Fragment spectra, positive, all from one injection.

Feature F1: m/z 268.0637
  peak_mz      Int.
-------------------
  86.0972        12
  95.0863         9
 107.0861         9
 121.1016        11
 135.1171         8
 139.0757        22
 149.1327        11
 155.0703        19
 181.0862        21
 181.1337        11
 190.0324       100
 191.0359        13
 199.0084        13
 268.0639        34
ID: Candidate ion formulas, none certain: C12H14NO4S+ 0.81. If right, neutral C12H13NO4S, [M+H]+. Under C12H14NO4S+: fragments: 190.0324 C10H8NOS+, 181.0862 C10H13O3+, 155.0703 C8H11O3+, 139.0757 C8H11O2+, 121.1016 C9H13+, 107.0861 C8H11+, 95.0863 C7H11+. It comes off at 5.1 min.

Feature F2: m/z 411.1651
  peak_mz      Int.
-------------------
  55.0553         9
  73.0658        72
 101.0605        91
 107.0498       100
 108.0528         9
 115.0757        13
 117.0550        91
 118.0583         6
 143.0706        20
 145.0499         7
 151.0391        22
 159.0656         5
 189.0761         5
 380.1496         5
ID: Candidate ion formulas, none certain: C20H27O9+ 0.64. If right, neutral C20H26O9, [M+H]+. Under C20H27O9+: assigned ions: 189.0761 C8H13O5+, 159.0656 C7H11O4+, 151.0391 C8H7O3+, 145.0499 C6H9O4+, 117.0550 C5H9O3+, 115.0757 C6H11O2+, 107.0498 C7H7O+, 101.0605 C5H9O2+, 73.0658 C4H9O+, 55.0553 C4H7+. It comes off at 5.2 min.

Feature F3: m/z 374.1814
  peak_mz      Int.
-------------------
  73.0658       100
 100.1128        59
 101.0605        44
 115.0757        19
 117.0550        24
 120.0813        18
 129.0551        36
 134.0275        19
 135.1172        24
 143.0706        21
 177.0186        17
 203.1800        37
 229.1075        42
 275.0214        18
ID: Small ions: 135.1172 C10H15+, 129.0551 C6H9O3+, 120.0813 C8H10N+, 117.0550 C5H9O3+, 115.0757 C6H11O2+, 101.0605 C5H9O2+, 100.1128 C6H14N+. Possible markers: 120.0813 (phenylalanine immonium). Candidate ion formulas, none certain: C17H28NO8+ 0.29. It comes off at 5.1 min.

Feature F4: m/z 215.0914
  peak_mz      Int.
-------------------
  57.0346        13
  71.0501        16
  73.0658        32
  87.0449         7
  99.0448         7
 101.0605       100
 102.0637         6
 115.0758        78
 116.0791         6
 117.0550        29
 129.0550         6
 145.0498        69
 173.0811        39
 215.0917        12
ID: Best ion formula, uncertain: C10H15O5+. It comes off at 5.1 min.
Annotated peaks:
- 57.0346 = C3H5O+ loss of C7H10O4
- 71.0501 = C4H7O+ loss of C6H8O4
- 73.0658 = C4H9O+ loss of C6H6O4
- 87.0449 = C4H7O2+ loss of C6H8O3
- 99.0448 = C5H7O2+ loss of C5H8O3
- 101.0605 = C5H9O2+ loss of C5H6O3
- 115.0758 = C6H11O2+ loss of C4H4O3
- 117.0550 = C5H9O3+ loss of C5H6O2
- 129.0550 = C6H9O3+ loss of C4H6O2
- 145.0498 = C6H9O4+ loss of C4H6O
- 173.0811 = C8H13O4+ loss of C2H2O
- 215.0917 = C10H15O5+ (precursor)

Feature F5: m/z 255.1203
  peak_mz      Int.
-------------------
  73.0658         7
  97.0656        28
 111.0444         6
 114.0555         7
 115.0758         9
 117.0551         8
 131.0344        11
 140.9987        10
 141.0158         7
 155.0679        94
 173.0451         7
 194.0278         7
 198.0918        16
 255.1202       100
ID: Small ions: 117.0551 C5H9O3+, 115.0758 C6H11O2+, 97.0656 C6H9O+, 73.0658 C4H9O+. It comes off at 5.1 min.

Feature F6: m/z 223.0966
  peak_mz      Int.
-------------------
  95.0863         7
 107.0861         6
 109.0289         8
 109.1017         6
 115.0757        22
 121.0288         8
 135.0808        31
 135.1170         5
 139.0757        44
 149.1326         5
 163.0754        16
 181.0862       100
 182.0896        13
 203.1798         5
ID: C12H15O4+; most likely C12H14O4 as [M+H]+. No structure assigned. It comes off at 5.1 min.
Annotated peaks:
- 95.0863 = C7H11+ loss of C5H4O4
- 107.0861 = C8H11+ loss of C4H4O4
- 109.0289 = C6H5O2+ loss of C6H10O2
- 109.1017 = C8H13+ loss of C4H2O4
- 115.0757 = C6H11O2+ loss of C6H4O2
- 121.0288 = C7H5O2+ loss of C5H10O2
- 135.0808 = C9H11O+ loss of C3H4O3
- 135.1170 = C10H15+ loss of C2O4
- 139.0757 = C8H11O2+ loss of C4H4O2
- 163.0754 = C10H11O2+ loss of C2H4O2
- 181.0862 = C10H13O3+ loss of C2H2O

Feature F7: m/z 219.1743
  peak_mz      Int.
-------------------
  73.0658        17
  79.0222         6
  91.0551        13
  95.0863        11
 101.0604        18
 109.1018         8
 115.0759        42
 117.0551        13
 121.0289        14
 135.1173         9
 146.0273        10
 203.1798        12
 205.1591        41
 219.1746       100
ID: The ion is C15H23O+. A better scan would help confirm this. It comes off at 5.1 min.

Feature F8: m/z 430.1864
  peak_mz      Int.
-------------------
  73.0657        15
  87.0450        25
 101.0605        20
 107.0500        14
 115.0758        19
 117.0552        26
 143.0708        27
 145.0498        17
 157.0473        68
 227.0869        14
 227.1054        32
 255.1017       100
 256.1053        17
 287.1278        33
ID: C23H28NO7+; most likely C23H27NO7 as [M+H]+. No structure assigned. It comes off at 5.0 min.
Annotated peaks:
- 73.0657 = C4H9O+
- 87.0450 = C4H7O2+
- 101.0605 = C5H9O2+
- 107.0500 = C7H7O+
- 115.0758 = C6H11O2+
- 117.0552 = C5H9O3+
- 145.0498 = C6H9O4+
- 227.0869 = C18H11+
- 255.1017 = C16H15O3+ loss of C7H13NO4
- 287.1278 = C17H19O4+ loss of C6H9NO3

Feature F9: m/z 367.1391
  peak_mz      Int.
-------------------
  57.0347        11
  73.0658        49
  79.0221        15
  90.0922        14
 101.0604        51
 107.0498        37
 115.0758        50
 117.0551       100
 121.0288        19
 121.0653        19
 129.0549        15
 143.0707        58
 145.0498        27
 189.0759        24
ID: Small ions: 129.0549 C6H9O3+, 121.0653 C8H9O+, 117.0551 C5H9O3+, 115.0758 C6H11O2+, 107.0498 C7H7O+, 101.0604 C5H9O2+, 90.0922 C4H12NO+, 73.0658 C4H9O+. Candidate ion formulas, none certain: C19H19N4O4+ 0.08. It comes off at 5.1 min.

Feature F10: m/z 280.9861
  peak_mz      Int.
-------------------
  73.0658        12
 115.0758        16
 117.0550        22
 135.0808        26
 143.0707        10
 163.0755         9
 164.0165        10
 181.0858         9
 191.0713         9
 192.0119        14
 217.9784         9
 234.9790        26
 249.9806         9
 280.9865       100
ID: Small ions: 73.0658 C4H9O+. It comes off at 5.1 min.

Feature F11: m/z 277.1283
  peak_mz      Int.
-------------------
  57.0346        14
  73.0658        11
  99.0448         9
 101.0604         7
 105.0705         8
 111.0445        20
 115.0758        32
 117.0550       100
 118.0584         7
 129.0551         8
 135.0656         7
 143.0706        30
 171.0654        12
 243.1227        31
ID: C12H21O7+; most likely C12H20O7 as [M+H]+. No structure assigned. It comes off at 5.0 min.
Annotated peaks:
- 57.0346 = C3H5O+
- 73.0658 = C4H9O+
- 99.0448 = C5H7O2+ loss of C7H14O5
- 101.0604 = C5H9O2+ loss of C7H12O5
- 105.0705 = C8H9+ loss of C4H12O7
- 111.0445 = C6H7O2+ loss of C6H14O5
- 115.0758 = C6H11O2+ loss of C6H10O5
- 117.0550 = C5H9O3+ loss of C7H12O4
- 129.0551 = C6H9O3+ loss of C6H12O4
- 135.0656 = C5H11O4+ loss of C7H10O3
- 171.0654 = C8H11O4+ loss of C4H10O3

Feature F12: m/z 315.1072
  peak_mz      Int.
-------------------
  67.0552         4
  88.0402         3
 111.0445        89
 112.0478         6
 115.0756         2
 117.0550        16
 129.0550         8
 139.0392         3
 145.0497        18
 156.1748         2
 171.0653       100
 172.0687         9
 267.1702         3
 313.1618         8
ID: Best ion formula, uncertain: C14H19O8+. It comes off at 5.1 min.
Annotated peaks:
- 67.0552 = C5H7+
- 111.0445 = C6H7O2+
- 117.0550 = C5H9O3+ loss of C9H10O5
- 129.0550 = C6H9O3+ loss of C8H10O5
- 145.0497 = C6H9O4+ loss of C8H10O4
- 171.0653 = C8H11O4+ loss of C6H8O4

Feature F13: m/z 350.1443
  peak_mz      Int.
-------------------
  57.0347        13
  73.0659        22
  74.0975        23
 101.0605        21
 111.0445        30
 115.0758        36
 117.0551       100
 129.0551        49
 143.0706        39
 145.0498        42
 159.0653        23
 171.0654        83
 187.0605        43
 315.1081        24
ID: Losses from the precursor: H2O + NH3 to 315.1081. Small ions: 129.0551 C6H9O3+, 117.0551 C5H9O3+, 115.0758 C6H11O2+, 111.0445 C6H7O2+, 101.0605 C5H9O2+. It comes off at 5.1 min.

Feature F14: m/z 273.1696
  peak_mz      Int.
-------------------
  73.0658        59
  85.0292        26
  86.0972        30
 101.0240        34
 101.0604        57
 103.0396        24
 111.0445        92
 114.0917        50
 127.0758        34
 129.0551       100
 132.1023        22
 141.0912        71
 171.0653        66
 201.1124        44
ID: Small ions: 129.0551 C6H9O3+, 127.0758 C7H11O2+, 114.0917 C6H12NO+, 111.0445 C6H7O2+, 103.0396 C4H7O3+, 101.0604 C5H9O2+, 101.0240 C4H5O3+, 86.0972 C5H12N+, 85.0292 C4H5O2+, 73.0658 C4H9O+. Possible markers: 86.0972 (leucine or isoleucine immonium). It comes off at 5.1 min.

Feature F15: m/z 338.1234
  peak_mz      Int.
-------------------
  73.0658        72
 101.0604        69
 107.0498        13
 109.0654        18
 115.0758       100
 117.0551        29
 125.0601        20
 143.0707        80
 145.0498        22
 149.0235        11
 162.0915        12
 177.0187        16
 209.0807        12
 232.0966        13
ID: Losses from the precursor: C5H7NO3 to 209.0807, C6H8O6 to 162.0915. Small ions: 125.0601 C7H9O2+, 117.0551 C5H9O3+, 115.0758 C6H11O2+, 109.0654 C7H9O+, 107.0498 C7H7O+, 101.0604 C5H9O2+. It comes off at 5.2 min.

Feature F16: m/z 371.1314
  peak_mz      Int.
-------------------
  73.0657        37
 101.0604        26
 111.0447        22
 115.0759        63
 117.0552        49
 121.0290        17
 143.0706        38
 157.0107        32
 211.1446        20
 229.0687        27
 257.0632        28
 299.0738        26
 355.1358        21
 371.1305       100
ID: Small ions: 117.0552 C5H9O3+, 115.0759 C6H11O2+, 111.0447 C6H7O2+, 101.0604 C5H9O2+, 73.0657 C4H9O+. It comes off at 5.1 min.

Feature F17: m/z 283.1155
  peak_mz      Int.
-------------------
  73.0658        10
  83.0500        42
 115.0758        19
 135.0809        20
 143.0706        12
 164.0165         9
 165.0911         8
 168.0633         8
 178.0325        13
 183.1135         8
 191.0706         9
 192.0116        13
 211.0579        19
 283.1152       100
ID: Small ions: 115.0758 C6H11O2+, 83.0500 C5H7O+. It comes off at 5.0 min.

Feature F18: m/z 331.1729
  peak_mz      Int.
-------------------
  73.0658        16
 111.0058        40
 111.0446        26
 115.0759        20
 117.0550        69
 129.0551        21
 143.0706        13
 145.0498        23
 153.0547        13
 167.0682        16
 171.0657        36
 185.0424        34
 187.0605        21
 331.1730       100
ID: Small ions: 129.0551 C6H9O3+, 117.0550 C5H9O3+, 115.0759 C6H11O2+, 111.0446 C6H7O2+. It comes off at 5.2 min.

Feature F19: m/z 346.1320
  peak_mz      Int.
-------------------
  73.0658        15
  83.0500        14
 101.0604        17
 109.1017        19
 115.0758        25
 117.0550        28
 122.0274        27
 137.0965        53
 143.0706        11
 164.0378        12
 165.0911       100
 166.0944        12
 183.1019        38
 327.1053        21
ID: C15H24NO6S+; most likely C15H23NO6S as [M+H]+. No structure assigned. Class: Carboxylic acids and derivatives. It comes off at 5.0 min.
Annotated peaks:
- 73.0658 = C4H9O+
- 83.0500 = C5H7O+
- 101.0604 = C5H9O2+
- 109.1017 = C8H13+
- 115.0758 = C6H11O2+
- 117.0550 = C5H9O3+
- 122.0274 = C3H8NO2S+
- 137.0965 = C9H13O+
- 164.0378 = C5H10NO3S+ loss of C10H14O3
- 165.0911 = C10H13O2+ loss of C5H11NO4S
- 183.1019 = C10H15O3+ loss of C5H9NO3S

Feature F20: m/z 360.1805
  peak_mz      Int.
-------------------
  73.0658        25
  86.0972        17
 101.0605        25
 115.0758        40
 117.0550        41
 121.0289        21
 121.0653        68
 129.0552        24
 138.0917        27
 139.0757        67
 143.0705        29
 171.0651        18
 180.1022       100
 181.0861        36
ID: Best ion formula, uncertain: C20H26NO5+. It comes off at 5.1 min.
Annotated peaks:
- 73.0658 = C4H9O+
- 86.0972 = C5H12N+
- 101.0605 = C5H9O2+
- 115.0758 = C6H11O2+
- 117.0550 = C5H9O3+
- 121.0289 = C7H5O2+
- 121.0653 = C8H9O+
- 129.0552 = C6H9O3+
- 138.0917 = C8H12NO+
- 139.0757 = C8H11O2+
- 171.0651 = C8H11O4+ loss of C12H15NO
- 180.1022 = C10H14NO2+ loss of C10H12O3
- 181.0861 = C10H13O3+ loss of C10H13NO2

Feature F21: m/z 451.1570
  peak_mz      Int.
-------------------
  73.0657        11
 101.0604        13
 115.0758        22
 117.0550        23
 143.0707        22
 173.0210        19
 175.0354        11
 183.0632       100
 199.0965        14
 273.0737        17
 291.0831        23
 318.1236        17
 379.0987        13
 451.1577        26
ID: Small ions: 117.0550 C5H9O3+, 115.0758 C6H11O2+, 101.0604 C5H9O2+, 73.0657 C4H9O+. It comes off at 5.1 min.

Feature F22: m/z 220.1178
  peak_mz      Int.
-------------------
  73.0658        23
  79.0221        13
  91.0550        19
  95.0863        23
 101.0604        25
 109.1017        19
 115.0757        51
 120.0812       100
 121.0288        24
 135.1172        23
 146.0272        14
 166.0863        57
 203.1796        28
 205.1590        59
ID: Best ion formula, uncertain: C9H18NO5+. It comes off at 5.1 min.
Annotated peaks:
- 73.0658 = C4H9O+ loss of C5H9NO4
- 91.0550 = C7H7+ loss of C2H11NO5
- 95.0863 = C7H11+ loss of C2H7NO5
- 101.0604 = C5H9O2+ loss of C4H9NO3
- 109.1017 = C8H13+ loss of CH5NO5
- 115.0757 = C6H11O2+ loss of C3H7NO3
- 120.0812 = C8H10N+ loss of CH8O5
- 121.0288 = C7H5O2+ loss of C2H13NO3
- 166.0863 = C9H12NO2+ loss of 3 H2O

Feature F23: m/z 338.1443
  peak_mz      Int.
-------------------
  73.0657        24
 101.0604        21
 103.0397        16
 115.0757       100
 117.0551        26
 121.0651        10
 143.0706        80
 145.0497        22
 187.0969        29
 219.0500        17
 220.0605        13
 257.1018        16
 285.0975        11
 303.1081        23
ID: Best ion formula, uncertain: C13H24NO9+. It comes off at 5.1 min.
Annotated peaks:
- 73.0657 = C4H9O+
- 101.0604 = C5H9O2+
- 103.0397 = C4H7O3+
- 115.0757 = C6H11O2+
- 117.0551 = C5H9O3+
- 121.0651 = C8H9O+
- 145.0497 = C6H9O4+ loss of C7H15NO5
- 187.0969 = C9H15O4+ loss of C4H9NO5
- 219.0500 = C8H11O7+ loss of C5H13NO2
- 220.0605 = C11H10NO4+ loss of C2H14O5
- 257.1018 = C12H17O6+ loss of CH7NO3
- 285.0975 = C13H17O7+ loss of 2 H2O + NH3
- 303.1081 = C13H19O8+ loss of H2O + NH3

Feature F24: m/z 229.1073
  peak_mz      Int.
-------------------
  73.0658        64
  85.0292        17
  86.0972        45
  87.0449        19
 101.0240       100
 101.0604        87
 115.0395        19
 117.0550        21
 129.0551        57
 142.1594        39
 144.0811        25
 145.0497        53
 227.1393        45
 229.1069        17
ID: Small ions: 144.0811 C10H10N+, 129.0551 C6H9O3+, 117.0550 C5H9O3+, 115.0395 C5H7O3+, 101.0604 C5H9O2+, 101.0240 C4H5O3+, 87.0449 C4H7O2+, 86.0972 C5H12N+, 85.0292 C4H5O2+, 73.0658 C4H9O+. Possible markers: 86.0972 (leucine or isoleucine immonium). It comes off at 5.0 min.

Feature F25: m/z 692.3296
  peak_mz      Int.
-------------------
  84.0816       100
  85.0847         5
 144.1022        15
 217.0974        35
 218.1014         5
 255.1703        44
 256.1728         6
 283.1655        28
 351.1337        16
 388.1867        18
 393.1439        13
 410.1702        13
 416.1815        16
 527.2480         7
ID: Small ions: 144.1022 C7H14NO2+, 84.0816 C5H10N+. Possible markers: 84.0816 (lysine or pipecolate immonium). It comes off at 5.1 min.

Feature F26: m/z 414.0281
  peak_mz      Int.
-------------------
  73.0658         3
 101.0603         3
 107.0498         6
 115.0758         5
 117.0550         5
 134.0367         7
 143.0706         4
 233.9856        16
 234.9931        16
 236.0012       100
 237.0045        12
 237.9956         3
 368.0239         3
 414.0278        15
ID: Small ions: 117.0550 C5H9O3+, 115.0758 C6H11O2+, 107.0498 C7H7O+. Candidate ion formulas, none certain: C19H12NO8S+ 0.15; C15H12NO13+ 0.14; C13H13NNaO13+ 0.09. It comes off at 5.1 min.

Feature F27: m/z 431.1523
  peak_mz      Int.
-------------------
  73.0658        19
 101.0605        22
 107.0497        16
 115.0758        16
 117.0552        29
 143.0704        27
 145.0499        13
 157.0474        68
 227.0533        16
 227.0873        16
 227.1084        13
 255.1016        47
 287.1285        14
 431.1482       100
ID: Small ions: 117.0552 C5H9O3+, 115.0758 C6H11O2+, 107.0497 C7H7O+, 101.0605 C5H9O2+, 73.0658 C4H9O+. It comes off at 5.1 min.

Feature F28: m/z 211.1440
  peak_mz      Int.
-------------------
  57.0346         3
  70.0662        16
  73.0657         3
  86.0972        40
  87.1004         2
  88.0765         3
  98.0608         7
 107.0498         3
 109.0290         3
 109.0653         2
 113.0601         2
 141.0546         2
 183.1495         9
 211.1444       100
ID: Likely Cyclo(proline-leucine), CC(C)CC1NC(=O)C2CCCN2C1=O or a close isomer (C11H18N2O2, [M+H]+). It comes off at 5.1 min.
Chance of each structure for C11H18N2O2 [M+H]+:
- Cyclo(proline-leucine), CC(C)CC1NC(=O)C2CCCN2C1=O: 0.45
- none of these: 0.55
Annotated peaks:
- 57.0346 = C3H5O+ loss of C8H14N2O
- 70.0662 = C4H8N+ loss of C7H11NO2
- 73.0657 = C4H9O+ loss of C7H10N2O
- 86.0972 = C5H12N+ loss of C6H7NO2
- 88.0765 = C4H10NO+ loss of C7H9NO
- 98.0608 = C5H8NO+ loss of C6H11NO
- 107.0498 = C7H7O+ loss of C4H12N2O
- 109.0290 = C6H5O2+ loss of C5H14N2
- 109.0653 = C7H9O+ loss of C4H10N2O
- 113.0601 = C6H9O2+ loss of C5H10N2
- 183.1495 = C10H19N2O+ loss of CO
- 211.1444 = C11H19N2O2+ (precursor)

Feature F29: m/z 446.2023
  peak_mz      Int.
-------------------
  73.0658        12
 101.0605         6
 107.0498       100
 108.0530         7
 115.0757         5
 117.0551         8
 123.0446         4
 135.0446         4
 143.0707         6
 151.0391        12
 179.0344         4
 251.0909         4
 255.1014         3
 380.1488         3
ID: Small ions: 117.0551 C5H9O3+, 107.0498 C7H7O+, 101.0605 C5H9O2+. It comes off at 5.1 min.

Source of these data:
Sample origin: Fusarium fujikuroi
MS platform: Q Exactive
Medium: high-nitrogen ICI medium (60 mM NH4NO3)
Material: culture extract
Treatment: unconditioned medium control
Title: Fusarium
Repository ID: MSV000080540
